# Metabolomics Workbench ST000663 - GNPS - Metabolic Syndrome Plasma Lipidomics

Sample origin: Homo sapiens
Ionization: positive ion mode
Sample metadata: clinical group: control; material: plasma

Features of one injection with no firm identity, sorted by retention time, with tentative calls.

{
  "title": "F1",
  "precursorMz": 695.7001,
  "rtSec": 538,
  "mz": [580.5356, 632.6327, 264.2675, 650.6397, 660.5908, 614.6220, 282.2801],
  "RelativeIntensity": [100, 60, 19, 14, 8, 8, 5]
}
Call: Ion formula probably C44H91N2O3+.

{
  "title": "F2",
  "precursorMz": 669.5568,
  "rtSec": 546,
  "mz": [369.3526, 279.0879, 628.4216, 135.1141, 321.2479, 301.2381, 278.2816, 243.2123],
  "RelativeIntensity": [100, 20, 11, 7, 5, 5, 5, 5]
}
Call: A weak lead: CE 18:3, C45H74O2, [M+Na]+. This ion alone may not settle the call.
Assigned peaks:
  369.3526 C27H45+
  243.2123 C18H27+

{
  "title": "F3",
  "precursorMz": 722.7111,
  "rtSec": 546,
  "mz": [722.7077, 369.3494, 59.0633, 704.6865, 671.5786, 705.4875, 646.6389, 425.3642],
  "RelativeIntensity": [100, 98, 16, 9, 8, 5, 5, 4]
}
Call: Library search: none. Ranked ion formulas (unconfirmed): C50H92NO+ (47% of fragment height).

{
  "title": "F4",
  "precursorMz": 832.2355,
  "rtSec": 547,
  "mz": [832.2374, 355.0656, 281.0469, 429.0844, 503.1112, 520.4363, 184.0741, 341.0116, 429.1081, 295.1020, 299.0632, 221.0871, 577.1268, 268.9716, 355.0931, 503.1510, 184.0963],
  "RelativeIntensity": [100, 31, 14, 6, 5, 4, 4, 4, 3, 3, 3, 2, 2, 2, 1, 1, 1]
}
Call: Likely siloxane background ion.

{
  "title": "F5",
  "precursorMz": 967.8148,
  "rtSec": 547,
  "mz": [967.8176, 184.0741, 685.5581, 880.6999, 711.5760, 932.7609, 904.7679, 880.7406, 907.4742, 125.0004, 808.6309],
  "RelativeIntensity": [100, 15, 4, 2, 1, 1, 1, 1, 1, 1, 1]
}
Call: Ion formula probably C57H112N2O7P+. A better scan would help confirm this.
Assigned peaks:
  967.8176 C57H112N2O7P+ precursor
  711.5760 C41H80N2O5P+
  184.0741 C5H15NO4P+
  125.0004 C2H6O4P+

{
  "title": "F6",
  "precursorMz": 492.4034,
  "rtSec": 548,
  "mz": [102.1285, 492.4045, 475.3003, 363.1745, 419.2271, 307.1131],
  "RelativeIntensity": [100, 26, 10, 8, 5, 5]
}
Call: Ion formula probably C30H54NO4+. A better scan would help confirm this.

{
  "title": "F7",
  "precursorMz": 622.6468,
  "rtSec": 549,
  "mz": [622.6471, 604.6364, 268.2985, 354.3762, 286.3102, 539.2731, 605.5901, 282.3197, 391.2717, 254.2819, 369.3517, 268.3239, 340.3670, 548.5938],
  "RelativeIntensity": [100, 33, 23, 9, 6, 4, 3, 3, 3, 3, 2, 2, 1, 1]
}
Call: Ion formula probably C41H84NO2+. A better scan would help confirm this.
Assigned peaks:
  622.6471 C41H84NO2+ precursor
  604.6364 C41H82NO+
  286.3102 C18H40NO+
  268.2985 C18H38N+

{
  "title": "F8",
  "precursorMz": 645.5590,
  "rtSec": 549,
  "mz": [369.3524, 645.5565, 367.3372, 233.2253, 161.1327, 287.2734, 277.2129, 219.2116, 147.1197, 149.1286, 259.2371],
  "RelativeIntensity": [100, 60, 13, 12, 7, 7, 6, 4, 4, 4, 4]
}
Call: A weak lead: CE 18:4, C45H72O2, [M+H]+.
Assigned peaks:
  645.5565 C45H73O2+ precursor
  369.3524 C27H45+
  367.3372 C27H43+
  287.2734 C21H35+
  233.2253 C17H29+
  219.2116 C16H27+
  161.1327 C12H17+

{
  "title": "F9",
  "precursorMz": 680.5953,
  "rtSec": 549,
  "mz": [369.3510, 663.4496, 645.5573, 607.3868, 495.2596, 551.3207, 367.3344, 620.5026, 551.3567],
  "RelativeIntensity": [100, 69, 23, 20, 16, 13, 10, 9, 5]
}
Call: [M+NH4]+ of C45H74O3; a weak lead is CCCc1oc(CCCCCCCCC(=O)OC2CCC3(C)C(=CCC4C3CCC3(C)C(C(C)CCCC(C)C)CCC43)C2)c(C)c1C or something close to it. Likely class: Steroids and steroid derivatives. A better scan would help confirm this.
Assigned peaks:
  645.5573 C45H73O2+
  369.3510 C27H45+
  367.3344 C27H43+

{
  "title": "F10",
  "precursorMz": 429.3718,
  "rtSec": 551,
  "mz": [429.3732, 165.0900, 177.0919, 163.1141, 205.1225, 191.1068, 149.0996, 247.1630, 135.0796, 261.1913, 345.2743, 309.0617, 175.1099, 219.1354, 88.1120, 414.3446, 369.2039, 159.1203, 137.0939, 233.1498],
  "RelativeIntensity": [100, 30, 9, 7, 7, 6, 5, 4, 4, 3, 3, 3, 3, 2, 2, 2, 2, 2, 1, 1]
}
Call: Ion formula probably C29H49O2+. A better scan would help confirm this.

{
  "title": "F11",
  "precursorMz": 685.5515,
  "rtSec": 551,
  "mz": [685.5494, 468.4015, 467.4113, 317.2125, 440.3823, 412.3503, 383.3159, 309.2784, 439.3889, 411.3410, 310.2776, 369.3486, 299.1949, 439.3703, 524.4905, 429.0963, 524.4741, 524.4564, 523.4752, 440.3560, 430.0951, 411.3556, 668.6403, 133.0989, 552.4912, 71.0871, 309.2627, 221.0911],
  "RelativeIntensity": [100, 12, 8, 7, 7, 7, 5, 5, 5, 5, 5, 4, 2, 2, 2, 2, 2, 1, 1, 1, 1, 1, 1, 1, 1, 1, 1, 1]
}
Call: Ion formula probably C45H74NaO3+. This ion alone may not settle the call.

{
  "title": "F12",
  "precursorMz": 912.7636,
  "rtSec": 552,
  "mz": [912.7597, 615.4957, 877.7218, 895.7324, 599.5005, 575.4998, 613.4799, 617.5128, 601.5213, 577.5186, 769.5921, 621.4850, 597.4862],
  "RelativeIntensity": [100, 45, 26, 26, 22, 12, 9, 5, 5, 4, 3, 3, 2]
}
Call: Ion formula probably C57H102NO7+.
Assigned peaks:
  912.7597 C57H102NO7+ precursor
  617.5128 C39H69O5+
  615.4957 C39H67O5+
  613.4799 C39H65O5+
  601.5213 C39H69O4+
  599.5005 C39H67O4+
  597.4862 C39H65O4+
  577.5186 C37H69O4+

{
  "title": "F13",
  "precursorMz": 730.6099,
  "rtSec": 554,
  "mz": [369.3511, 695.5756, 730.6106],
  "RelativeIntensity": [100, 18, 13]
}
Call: Probably CE 22:6;O, C49H76O3, as [M+NH4]+.
Assigned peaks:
  730.6106 C49H80NO3+ precursor
  695.5756 C49H75O2+
  369.3511 C27H45+

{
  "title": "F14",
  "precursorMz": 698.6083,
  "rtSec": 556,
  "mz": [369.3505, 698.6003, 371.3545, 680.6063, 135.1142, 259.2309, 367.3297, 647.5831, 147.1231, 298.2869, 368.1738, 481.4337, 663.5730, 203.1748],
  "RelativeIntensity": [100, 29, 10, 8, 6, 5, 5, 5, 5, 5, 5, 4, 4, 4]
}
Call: Ion formula probably C45H80NO4+.
Assigned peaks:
  698.6003 C45H80NO4+ precursor
  663.5730 C45H75O3+
  369.3505 C27H45+

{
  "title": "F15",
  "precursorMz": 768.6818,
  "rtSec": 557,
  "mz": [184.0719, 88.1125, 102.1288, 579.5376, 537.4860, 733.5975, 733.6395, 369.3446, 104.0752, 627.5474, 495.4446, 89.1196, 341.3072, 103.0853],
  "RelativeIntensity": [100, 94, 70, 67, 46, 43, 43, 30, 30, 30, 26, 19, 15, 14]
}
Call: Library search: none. Formula: undetermined. Low-mass fragments fit 102.1288 C6H16N+, 88.1125 C5H14N+.

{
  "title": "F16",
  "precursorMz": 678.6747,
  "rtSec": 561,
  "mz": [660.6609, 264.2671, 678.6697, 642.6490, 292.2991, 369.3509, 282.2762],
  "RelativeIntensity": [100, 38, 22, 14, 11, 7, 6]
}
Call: Ion formula probably C44H88NO3+. This ion alone may not settle the call.

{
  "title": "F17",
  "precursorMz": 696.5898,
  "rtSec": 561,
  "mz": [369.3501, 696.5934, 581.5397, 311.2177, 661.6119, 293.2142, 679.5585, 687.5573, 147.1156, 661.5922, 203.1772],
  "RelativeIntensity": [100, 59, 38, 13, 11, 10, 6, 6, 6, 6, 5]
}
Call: The ion is C45H78NO4+. Likely class: Steroids and steroid derivatives. A better scan would help confirm this.
Assigned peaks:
  696.5934 C45H78NO4+ precursor
  369.3501 C27H45+

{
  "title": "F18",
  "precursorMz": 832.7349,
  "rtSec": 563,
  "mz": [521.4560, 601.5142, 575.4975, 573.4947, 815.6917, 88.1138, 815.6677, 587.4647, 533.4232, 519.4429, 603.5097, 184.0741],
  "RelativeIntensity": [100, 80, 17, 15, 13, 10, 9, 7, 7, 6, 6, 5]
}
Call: Ion formula probably C52H98NO6+. This spectrum alone may not be enough to confirm it.

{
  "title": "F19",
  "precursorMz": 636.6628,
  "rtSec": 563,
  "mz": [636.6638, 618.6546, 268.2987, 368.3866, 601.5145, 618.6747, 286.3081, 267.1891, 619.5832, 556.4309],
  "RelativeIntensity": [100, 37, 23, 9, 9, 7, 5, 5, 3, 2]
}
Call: Likely formula C42H85NO2 ([M+H]+, ion C42H86NO2+). A better scan would help confirm this.
Assigned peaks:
  636.6638 C42H86NO2+ precursor
  618.6546 C42H84NO+
  368.3866 C24H50NO+
  268.2987 C18H38N+
Chance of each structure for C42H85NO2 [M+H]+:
  0.17 N-[(2S,3R)-3-hydroxyoctadecan-2-yl]tetracosanamide, CCCCCCCCCCCCCCCCCCCCCCCC(=O)NC(C)C(O)CCCCCCCCCCCCCCC
  0.06 N-(1-hydroxyoctadecan-2-yl)tetracosanamide, CCCCCCCCCCCCCCCCCCCCCCCC(=O)NC(CO)CCCCCCCCCCCCCCCC
  0.77 something else
